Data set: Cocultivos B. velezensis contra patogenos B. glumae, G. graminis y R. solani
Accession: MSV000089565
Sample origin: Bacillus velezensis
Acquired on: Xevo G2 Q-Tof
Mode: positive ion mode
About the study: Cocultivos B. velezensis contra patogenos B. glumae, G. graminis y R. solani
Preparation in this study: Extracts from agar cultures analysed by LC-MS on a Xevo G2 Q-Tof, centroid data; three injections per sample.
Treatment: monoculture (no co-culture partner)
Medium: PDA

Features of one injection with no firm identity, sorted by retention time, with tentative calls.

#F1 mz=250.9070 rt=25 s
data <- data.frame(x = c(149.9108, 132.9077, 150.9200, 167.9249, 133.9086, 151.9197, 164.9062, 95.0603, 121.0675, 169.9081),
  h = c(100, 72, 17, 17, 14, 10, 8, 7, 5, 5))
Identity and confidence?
Likely inorganic or metal-containing ion. (p = 0.80)

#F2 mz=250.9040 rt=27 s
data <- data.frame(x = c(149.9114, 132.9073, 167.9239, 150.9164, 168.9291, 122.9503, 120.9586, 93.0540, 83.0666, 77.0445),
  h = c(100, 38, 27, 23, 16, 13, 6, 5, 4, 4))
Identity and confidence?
Likely inorganic or metal-containing ion. (p = 0.80)

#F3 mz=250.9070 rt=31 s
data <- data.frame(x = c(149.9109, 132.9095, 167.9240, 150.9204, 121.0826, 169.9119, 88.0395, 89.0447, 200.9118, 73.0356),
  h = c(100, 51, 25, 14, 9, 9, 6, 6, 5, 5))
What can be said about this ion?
Likely inorganic or metal-containing ion. (p = 0.80)

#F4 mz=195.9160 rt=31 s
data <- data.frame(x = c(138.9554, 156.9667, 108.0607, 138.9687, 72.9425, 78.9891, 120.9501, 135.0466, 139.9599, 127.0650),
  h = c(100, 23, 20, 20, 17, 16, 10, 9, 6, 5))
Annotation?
Likely inorganic or metal-containing ion. (p = 0.65)

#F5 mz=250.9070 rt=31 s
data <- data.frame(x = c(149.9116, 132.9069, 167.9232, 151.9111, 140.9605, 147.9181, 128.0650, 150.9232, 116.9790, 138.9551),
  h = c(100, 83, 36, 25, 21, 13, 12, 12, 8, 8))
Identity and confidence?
Likely inorganic or metal-containing ion. (p = 0.80)

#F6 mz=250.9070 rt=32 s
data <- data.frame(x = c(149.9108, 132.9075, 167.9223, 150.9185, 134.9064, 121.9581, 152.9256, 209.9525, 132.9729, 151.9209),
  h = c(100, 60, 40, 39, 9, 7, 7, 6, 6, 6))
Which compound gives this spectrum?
Likely inorganic or metal-containing ion. (p = 0.80)

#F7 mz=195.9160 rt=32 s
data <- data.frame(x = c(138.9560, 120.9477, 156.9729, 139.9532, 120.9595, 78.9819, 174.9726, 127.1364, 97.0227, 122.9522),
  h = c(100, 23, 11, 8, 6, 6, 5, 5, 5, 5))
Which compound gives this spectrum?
Likely inorganic or metal-containing ion. (p = 0.80)

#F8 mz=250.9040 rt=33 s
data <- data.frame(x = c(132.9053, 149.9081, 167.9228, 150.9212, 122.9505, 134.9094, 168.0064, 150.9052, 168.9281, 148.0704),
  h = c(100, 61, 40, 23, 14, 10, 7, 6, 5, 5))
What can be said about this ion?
Likely inorganic or metal-containing ion. (p = 0.80)

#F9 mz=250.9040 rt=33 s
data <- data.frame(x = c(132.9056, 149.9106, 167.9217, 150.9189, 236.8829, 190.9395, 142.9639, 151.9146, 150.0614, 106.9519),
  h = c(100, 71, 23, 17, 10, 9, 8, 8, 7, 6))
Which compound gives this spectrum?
Likely inorganic or metal-containing ion. (p = 0.80)

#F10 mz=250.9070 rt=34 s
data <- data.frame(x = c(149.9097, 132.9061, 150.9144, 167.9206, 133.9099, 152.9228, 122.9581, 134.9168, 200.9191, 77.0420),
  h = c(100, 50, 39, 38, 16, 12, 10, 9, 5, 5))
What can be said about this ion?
Likely inorganic or metal-containing ion. (p = 0.80)

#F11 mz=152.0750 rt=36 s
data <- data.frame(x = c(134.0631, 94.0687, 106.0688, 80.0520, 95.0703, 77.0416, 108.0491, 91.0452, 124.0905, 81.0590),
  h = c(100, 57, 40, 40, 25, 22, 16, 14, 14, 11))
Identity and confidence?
Neutral losses: H2O to 134.0631, CH2O2 to 106.0688, C2H5NO2 to 77.0416.

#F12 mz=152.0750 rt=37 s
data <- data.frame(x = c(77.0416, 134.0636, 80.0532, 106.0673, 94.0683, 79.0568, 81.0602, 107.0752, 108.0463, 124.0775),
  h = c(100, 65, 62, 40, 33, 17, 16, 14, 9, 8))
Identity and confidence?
Neutral losses: H2O to 134.0636, C2H5NO2 to 77.0416.

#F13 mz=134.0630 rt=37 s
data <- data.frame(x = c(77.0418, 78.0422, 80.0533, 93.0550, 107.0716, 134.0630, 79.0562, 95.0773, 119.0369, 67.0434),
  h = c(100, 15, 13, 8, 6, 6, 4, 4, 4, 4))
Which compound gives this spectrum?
Not annotated.

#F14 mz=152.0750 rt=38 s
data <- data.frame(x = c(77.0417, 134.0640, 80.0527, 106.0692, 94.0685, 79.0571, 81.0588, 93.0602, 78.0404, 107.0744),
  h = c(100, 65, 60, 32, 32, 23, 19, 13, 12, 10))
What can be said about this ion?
Neutral losses: H2O to 134.0640, CH2O2 to 106.0692, C2H5NO2 to 77.0417.

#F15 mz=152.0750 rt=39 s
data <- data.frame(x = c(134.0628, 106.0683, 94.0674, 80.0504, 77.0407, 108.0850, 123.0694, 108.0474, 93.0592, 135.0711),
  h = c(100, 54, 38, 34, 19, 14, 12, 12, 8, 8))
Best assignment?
Neutral losses: CO2 to 108.0850, CH2O2 to 106.0683.

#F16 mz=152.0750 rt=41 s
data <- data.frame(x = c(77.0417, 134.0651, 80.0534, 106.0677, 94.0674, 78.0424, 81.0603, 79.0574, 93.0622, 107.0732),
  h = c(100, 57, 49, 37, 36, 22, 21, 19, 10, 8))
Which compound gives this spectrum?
Neutral losses: H2O to 134.0651, C2H5NO2 to 77.0417.

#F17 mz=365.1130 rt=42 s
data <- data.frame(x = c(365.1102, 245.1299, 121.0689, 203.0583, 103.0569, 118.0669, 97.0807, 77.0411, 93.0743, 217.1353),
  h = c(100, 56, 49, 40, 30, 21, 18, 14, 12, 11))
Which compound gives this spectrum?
Neutral losses: C6H10O5 to 203.0583.

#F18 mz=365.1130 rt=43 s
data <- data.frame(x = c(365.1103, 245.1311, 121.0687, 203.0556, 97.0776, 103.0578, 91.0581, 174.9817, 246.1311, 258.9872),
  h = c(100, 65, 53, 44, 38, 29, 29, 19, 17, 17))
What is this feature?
Unassigned.

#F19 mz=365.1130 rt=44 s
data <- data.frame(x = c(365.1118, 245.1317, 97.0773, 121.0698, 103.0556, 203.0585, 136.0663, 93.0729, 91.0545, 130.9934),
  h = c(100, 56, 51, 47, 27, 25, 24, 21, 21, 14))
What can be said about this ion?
Neutral losses: C6H10O5 to 203.0585. Small ions: 103.0556 C8H7+, 97.0773 C5H9N2+, 91.0545 C7H7+. Often a marker: 91.0545 (benzyl or tropylium); isomers are possible.

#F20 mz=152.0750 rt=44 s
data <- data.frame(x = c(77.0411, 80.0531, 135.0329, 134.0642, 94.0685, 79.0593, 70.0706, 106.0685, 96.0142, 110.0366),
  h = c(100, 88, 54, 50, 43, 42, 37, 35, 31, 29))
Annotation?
Neutral losses: H2O to 134.0642, CH2O2 to 106.0685, C2H5NO2 to 77.0411.

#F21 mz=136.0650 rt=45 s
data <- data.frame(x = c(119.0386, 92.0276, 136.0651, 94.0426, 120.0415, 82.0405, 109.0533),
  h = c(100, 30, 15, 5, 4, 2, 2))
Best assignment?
Ranked ion formulas (unconfirmed): C4H11ClN3+ 0.18. Neutral losses: NH3 to 119.0386.

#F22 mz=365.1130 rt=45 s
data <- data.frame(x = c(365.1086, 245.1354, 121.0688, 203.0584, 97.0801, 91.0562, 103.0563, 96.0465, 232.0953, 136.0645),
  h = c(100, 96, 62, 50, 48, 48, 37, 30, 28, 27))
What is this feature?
Neutral losses: C6H10O5 to 203.0584.

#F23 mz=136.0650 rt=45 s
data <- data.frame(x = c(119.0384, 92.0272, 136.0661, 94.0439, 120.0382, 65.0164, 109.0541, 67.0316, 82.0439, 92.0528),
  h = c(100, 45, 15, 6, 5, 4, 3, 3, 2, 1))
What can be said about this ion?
Ranked ion formulas (unconfirmed): C4H11ClN3+ 0.33. Neutral losses: NH3 to 119.0384.

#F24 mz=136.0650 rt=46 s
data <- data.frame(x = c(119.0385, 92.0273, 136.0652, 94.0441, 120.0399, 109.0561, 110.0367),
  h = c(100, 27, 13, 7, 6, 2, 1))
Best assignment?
Ranked ion formulas (unconfirmed): C4H11ClN3+ 0.22. Neutral losses: NH3 to 119.0385.

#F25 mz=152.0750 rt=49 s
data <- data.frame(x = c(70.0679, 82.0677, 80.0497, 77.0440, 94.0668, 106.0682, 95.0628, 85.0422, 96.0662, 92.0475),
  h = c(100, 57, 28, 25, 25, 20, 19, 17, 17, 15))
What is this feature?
Neutral losses: CH2O2 to 106.0682.

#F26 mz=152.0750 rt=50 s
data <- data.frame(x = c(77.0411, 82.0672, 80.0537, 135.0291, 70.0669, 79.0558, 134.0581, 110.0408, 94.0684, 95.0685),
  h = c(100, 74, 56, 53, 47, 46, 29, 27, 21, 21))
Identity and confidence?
No confident match or formula.

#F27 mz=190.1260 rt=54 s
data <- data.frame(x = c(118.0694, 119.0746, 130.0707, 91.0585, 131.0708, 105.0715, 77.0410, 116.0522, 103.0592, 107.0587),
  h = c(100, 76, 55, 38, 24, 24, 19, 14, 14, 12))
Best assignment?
Unassigned.

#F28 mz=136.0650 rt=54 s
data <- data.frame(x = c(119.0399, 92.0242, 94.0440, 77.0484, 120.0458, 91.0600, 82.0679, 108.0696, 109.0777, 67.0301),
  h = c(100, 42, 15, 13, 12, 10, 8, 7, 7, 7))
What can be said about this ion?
Small ions: 67.0301 C3H3N2+.

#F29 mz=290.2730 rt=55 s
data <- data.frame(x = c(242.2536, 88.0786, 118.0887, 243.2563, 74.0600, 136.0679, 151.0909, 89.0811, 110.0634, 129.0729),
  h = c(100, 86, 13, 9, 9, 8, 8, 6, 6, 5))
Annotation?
Tentative composition C16H36NO3+. Much of the strong signal is not assigned to this ion.

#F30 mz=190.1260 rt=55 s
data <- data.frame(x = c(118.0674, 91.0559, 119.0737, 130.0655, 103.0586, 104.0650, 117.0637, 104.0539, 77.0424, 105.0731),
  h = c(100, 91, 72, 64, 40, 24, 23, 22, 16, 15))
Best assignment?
No annotation.
